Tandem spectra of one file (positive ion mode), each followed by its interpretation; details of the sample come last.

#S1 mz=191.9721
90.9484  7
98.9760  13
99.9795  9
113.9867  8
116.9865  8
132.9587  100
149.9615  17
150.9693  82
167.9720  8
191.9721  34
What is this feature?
Likely inorganic or metal-containing ion. (p = 0.80). RT = 1.7 min

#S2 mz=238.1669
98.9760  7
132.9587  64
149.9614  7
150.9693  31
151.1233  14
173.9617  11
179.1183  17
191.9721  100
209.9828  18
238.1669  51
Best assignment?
Ion formula probably C11H20N5O+. This spectrum alone may not be enough to confirm it. Much of the strong signal is not assigned to this ion. RT = 1.8 min

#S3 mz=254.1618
98.0606  2
125.0715  2
167.1184  5 <C9H15N2O+ (C2H5N3O lost)>
194.1294  10 <C10H16N3O+ (CH4N2O lost)>
195.1134  84 <C10H15N2O2+ (CH5N3 lost)>
237.1351  5 <C11H17N4O2+ (NH3 lost)>
254.1618  100 <precursor>
Annotation?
[M+H]+ of C11H19N5O2; a weak lead is Verpacamide A, NC(N)=NCCCC1NC(=O)C2CCCN2C1=O or something close to it. (p = 0.60). RT = 1.8 min.
Candidates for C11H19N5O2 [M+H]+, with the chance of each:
- Verpacamide A, NC(N)=NCCCC1NC(=O)C2CCCN2C1=O 0.60
- not listed 0.40

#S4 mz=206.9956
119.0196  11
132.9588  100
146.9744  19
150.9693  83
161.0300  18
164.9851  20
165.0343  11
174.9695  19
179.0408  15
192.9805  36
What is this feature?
Mass differences fit CH4O to 174.9695, C2H2O to 164.9851, C2H4O2 to 146.9744. RT = 1.8 min

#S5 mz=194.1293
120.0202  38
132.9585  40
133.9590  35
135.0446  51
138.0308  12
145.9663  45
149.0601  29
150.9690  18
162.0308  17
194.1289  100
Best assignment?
Ion formula probably C10H16N3O+. This spectrum alone may not be enough to confirm it. Much of the strong signal is not assigned to this ion. RT = 1.8 min

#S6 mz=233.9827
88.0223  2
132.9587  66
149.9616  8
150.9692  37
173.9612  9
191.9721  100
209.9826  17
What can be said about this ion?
Likely inorganic or metal-containing ion. (p = 0.80). RT = 1.8 min

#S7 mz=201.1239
60.0453  43 <C2H6NO+>
86.0972  100 <C5H12N+>
128.1076  19 <C7H14NO+ (C2H3NO2 lost)>
144.9979  89
153.1027  25 <C8H13N2O+ (CH4O2 lost)>
168.9980  22
173.1291  59 <C8H17N2O2+ (CO lost)>
183.1133  21 <C9H15N2O2+ (H2O lost)>
187.0087  73
201.1240  82 <precursor>
Which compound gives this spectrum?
Ion formula probably C9H17N2O3+. May be an in-source fragment. (p = 0.83). RT = 1.8 min

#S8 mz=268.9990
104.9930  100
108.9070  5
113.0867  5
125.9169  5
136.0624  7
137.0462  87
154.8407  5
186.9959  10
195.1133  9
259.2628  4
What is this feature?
Reads as salt cluster ion (C6H9O6Na4+). This scan alone may not settle the call. (p = 0.91). RT = 1.8 min

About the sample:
Sample origin: Pseudomonas fluorescens
Mass spectrometer: Q Exactive
Study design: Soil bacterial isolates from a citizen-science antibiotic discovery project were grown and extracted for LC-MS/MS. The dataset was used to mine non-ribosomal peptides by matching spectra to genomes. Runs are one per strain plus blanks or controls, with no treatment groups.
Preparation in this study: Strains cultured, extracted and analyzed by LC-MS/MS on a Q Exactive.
Sample metadata: strain: Pf3
Dataset: Tiny Earth JGI strains Batch 1
